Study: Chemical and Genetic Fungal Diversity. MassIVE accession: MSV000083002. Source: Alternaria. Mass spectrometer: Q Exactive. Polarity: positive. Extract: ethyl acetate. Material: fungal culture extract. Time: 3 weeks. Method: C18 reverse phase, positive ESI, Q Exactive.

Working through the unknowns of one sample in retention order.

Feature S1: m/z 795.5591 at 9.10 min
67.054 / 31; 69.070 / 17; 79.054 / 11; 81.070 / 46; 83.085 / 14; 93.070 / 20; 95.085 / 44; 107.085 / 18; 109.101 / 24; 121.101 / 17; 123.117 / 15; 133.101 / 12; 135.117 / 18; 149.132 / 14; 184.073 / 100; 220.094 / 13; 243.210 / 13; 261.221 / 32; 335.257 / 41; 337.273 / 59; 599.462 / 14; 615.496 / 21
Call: Tentative composition C42H81N2NaO8P+. Another ion of the same compound would help confirm this.
Peak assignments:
  67.054 C5H7+
  69.070 C5H9+
  79.054 C6H7+
  81.070 C6H9+
  83.085 C6H11+
  93.070 C7H9+
  95.085 C7H11+
  107.085 C8H11+
  109.101 C8H13+
  121.101 C9H13+
  123.117 C9H15+
  133.101 C10H13+
  135.117 C10H15+
  149.132 C11H17+
  220.094 C10H15NNaO3+
  243.210 C18H27+
  261.221 C18H29O+

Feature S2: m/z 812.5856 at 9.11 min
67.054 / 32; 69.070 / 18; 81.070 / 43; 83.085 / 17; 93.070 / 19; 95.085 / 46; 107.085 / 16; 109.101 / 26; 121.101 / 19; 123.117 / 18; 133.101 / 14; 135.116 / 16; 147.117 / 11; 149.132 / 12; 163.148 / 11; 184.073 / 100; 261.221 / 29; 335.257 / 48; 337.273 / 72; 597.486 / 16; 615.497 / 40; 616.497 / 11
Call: Fragments with one fitting formula: 163.148 C12H19+, 149.132 C11H17+, 147.117 C11H15+, 135.116 C10H15+, 133.101 C10H13+, 123.117 C9H15+, 121.101 C9H13+, 109.101 C8H13+, 107.085 C8H11+, 95.085 C7H11+, 93.070 C7H9+, 83.085 C6H11+, 81.070 C6H9+, 69.070 C5H9+, 67.054 C5H7+.

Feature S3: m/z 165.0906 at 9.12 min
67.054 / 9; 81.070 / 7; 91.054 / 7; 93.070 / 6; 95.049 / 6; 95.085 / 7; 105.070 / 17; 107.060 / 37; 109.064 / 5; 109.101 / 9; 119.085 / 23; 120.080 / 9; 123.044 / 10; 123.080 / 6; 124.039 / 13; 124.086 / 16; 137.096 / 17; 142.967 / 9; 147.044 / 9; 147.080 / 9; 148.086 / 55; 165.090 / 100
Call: Precursor loses CO to 137.096, C3H6 to 123.044, CH2O2 to 119.085, C2H4O2 to 105.070. Fragments with one fitting formula: 148.086 C8H10N3+, 137.096 C9H13O+, 124.086 C6H10N3+, 123.080 C8H11O+, 123.044 C7H7O2+, 120.080 C8H10N+, 119.085 C9H11+, 109.101 C8H13+, 109.064 C7H9O+, 107.060 C6H7N2+, 105.070 C8H9+, 95.085 C7H11+, 95.049 C6H7O+, 93.070 C7H9+, 91.054 C7H7+, 81.070 C6H9+, 67.054 C5H7+. Often a marker: 120.080 (phenylalanine immonium); isomers are possible.

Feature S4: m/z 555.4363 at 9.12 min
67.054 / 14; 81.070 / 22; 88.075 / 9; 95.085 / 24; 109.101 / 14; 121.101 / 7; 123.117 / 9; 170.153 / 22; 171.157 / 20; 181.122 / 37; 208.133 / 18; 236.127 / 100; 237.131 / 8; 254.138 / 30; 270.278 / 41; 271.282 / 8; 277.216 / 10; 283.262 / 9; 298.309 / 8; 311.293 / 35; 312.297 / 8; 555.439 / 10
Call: Tentative composition C34H60NaO4+. Another ion of the same compound would help confirm this.

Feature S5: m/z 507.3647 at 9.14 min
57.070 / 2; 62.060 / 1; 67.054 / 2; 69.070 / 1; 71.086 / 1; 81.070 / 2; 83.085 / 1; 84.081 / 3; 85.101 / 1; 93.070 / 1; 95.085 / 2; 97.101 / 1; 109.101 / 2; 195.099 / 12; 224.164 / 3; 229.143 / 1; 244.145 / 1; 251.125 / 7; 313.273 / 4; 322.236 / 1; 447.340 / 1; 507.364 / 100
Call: Fragments with one fitting formula: 109.101 C8H13+, 97.101 C7H13+, 95.085 C7H11+, 93.070 C7H9+, 85.101 C6H13+, 84.081 C5H10N+, 83.085 C6H11+, 81.070 C6H9+, 71.086 C5H11+, 69.070 C5H9+, 67.054 C5H7+, 62.060 C2H8NO+, 57.070 C4H9+. Often a marker: 84.081 (lysine or pipecolate immonium); isomers are possible.

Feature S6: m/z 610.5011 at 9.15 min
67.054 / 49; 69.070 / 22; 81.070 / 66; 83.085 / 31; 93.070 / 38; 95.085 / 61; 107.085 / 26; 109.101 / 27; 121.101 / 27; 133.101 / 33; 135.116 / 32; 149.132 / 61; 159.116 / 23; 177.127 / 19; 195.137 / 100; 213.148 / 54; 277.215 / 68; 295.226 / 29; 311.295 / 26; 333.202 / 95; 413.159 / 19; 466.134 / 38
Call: Likely formula C36H64O6 ([M+NH4]+, ion C36H68NO6+). This scan alone may not settle the call.
Peak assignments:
  67.054 C5H7+
  69.070 C5H9+
  81.070 C6H9+
  83.085 C6H11+
  93.070 C7H9+
  95.085 C7H11+
  107.085 C8H11+
  109.101 C8H13+
  121.101 C9H13+
  133.101 C10H13+
  135.116 C10H15+
  149.132 C11H17+
  159.116 C12H15+
  177.127 C12H17O+
  195.137 C12H19O2+
  213.148 C12H21O3+
  277.215 C18H29O2+
  295.226 C18H31O3+
  311.295 C20H39O2+

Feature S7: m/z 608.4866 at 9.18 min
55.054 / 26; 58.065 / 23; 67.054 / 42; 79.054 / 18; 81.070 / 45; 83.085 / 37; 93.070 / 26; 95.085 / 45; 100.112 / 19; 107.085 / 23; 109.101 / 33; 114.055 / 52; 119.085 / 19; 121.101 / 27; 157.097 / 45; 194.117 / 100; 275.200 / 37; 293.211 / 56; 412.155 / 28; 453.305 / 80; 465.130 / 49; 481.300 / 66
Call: Fragments with one fitting formula: 157.097 C7H13N2O2+, 121.101 C9H13+, 119.085 C9H11+, 114.055 C5H8NO2+, 109.101 C8H13+, 107.085 C8H11+, 100.112 C6H14N+, 95.085 C7H11+, 93.070 C7H9+, 83.085 C6H11+, 81.070 C6H9+, 79.054 C6H7+, 67.054 C5H7+, 58.065 C3H8N+, 55.054 C4H7+.

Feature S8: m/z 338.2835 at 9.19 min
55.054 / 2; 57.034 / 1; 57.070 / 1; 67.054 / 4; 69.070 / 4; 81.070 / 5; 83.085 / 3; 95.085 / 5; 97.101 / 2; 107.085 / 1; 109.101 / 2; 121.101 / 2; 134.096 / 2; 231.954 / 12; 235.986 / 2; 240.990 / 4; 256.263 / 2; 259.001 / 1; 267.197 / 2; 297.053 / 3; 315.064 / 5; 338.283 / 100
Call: Tentative composition C24H36N+. Another ion of the same compound would help confirm this.
Peak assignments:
  55.054 C4H7+
  57.070 C4H9+
  67.054 C5H7+
  69.070 C5H9+
  81.070 C6H9+
  83.085 C6H11+
  95.085 C7H11+
  97.101 C7H13+
  107.085 C8H11+
  109.101 C8H13+
  121.101 C9H13+
  134.096 C9H12N+
  267.197 C19H25N+•
  338.283 C24H36N+ precursor

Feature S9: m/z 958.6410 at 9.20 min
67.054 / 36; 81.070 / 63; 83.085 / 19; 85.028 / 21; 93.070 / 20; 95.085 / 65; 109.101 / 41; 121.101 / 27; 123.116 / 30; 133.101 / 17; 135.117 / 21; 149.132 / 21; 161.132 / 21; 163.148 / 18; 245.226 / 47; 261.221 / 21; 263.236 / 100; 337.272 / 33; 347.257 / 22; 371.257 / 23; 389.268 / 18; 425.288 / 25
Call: Fragments with one fitting formula: 163.148 C12H19+, 161.132 C12H17+, 149.132 C11H17+, 135.117 C10H15+, 133.101 C10H13+, 123.116 C9H15+, 121.101 C9H13+, 109.101 C8H13+, 95.085 C7H11+, 93.070 C7H9+, 85.028 C4H5O2+, 83.085 C6H11+, 81.070 C6H9+, 67.054 C5H7+.

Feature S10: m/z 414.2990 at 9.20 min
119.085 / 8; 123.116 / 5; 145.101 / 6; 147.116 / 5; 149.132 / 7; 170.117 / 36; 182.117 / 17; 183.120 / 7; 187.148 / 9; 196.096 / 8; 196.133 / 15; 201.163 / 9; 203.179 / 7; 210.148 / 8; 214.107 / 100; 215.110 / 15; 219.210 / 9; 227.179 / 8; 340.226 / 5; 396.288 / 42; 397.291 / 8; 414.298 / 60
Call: Likely formula C26H39NO3 ([M+H]+, ion C26H40NO3+).

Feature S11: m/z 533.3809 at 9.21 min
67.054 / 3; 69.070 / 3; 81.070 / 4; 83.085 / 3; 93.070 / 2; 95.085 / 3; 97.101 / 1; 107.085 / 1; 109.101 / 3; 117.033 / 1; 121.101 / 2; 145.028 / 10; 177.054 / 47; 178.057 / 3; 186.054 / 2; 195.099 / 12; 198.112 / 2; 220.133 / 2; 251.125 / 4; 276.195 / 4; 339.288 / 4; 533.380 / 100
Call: Likely formula C32H52O6 ([M+H]+, ion C32H53O6+). This scan alone may not settle the call.
Peak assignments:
  67.054 C5H7+
  69.070 C5H9+
  81.070 C6H9+
  83.085 C6H11+
  93.070 C7H9+
  95.085 C7H11+
  109.101 C8H13+
  145.028 C9H5O2+
  177.054 C10H9O3+
  339.288 C21H39O3+
  533.380 C32H53O6+ precursor

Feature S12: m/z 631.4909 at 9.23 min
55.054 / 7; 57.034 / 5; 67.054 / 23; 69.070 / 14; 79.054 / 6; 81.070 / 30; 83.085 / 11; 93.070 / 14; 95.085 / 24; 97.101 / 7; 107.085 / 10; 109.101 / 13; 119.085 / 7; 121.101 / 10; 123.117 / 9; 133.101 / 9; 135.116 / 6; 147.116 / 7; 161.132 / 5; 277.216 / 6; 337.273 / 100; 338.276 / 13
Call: Tentative composition C39H67O6+.
Peak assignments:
  55.054 C4H7+
  57.034 C3H5O+
  67.054 C5H7+
  69.070 C5H9+
  79.054 C6H7+
  81.070 C6H9+
  83.085 C6H11+
  93.070 C7H9+
  95.085 C7H11+
  97.101 C7H13+
  107.085 C8H11+
  109.101 C8H13+
  119.085 C9H11+
  121.101 C9H13+
  123.117 C9H15+
  133.101 C10H13+
  135.116 C10H15+
  147.116 C11H15+
  161.132 C12H17+
  277.216 C18H29O2+
  337.273 C21H37O3+

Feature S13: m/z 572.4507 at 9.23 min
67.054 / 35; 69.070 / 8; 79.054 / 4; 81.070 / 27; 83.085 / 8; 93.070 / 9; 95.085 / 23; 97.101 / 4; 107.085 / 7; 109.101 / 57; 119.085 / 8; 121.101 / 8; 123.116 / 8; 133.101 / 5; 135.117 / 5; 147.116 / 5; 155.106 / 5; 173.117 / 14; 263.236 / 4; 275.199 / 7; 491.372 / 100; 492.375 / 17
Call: Tentative composition C32H62NO7+.
Peak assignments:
  67.054 C5H7+
  69.070 C5H9+
  79.054 C6H7+
  81.070 C6H9+
  83.085 C6H11+
  93.070 C7H9+
  95.085 C7H11+
  97.101 C7H13+
  107.085 C8H11+
  109.101 C8H13+
  119.085 C9H11+
  121.101 C9H13+
  123.116 C9H15+
  133.101 C10H13+
  135.117 C10H15+
  147.116 C11H15+
  155.106 C9H15O2+
  173.117 C9H17O3+
  263.236 C18H31O+
  275.199 C18H27O2+
  491.372 C30H51O5+

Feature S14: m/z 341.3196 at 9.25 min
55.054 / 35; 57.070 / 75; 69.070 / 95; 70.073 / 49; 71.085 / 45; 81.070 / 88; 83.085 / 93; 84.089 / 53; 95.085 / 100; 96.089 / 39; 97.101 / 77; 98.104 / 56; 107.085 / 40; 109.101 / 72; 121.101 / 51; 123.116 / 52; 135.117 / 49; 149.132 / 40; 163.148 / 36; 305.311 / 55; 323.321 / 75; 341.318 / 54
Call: Ion formula C25H41+; adduct and structure open. This scan alone may not settle the call.
Peak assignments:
  55.054 C4H7+
  57.070 C4H9+
  69.070 C5H9+
  71.085 C5H11+
  81.070 C6H9+
  83.085 C6H11+
  95.085 C7H11+
  97.101 C7H13+
  107.085 C8H11+
  109.101 C8H13+
  121.101 C9H13+
  123.116 C9H15+
  135.117 C10H15+
  149.132 C11H17+
  163.148 C12H19+
  341.318 C25H41+ precursor

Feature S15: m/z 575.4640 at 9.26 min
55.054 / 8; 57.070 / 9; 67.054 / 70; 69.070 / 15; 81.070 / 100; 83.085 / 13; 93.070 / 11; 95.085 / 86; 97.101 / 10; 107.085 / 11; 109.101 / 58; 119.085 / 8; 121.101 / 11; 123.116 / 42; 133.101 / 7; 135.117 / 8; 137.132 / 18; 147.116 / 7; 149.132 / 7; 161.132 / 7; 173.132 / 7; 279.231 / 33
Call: Tentative composition C36H63O5+.
Peak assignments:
  55.054 C4H7+
  57.070 C4H9+
  67.054 C5H7+
  69.070 C5H9+
  81.070 C6H9+
  83.085 C6H11+
  93.070 C7H9+
  95.085 C7H11+
  97.101 C7H13+
  107.085 C8H11+
  109.101 C8H13+
  119.085 C9H11+
  121.101 C9H13+
  123.116 C9H15+
  133.101 C10H13+
  135.117 C10H15+
  137.132 C10H17+
  147.116 C11H15+
  149.132 C11H17+
  161.132 C12H17+
  173.132 C13H17+
  279.231 C18H31O2+
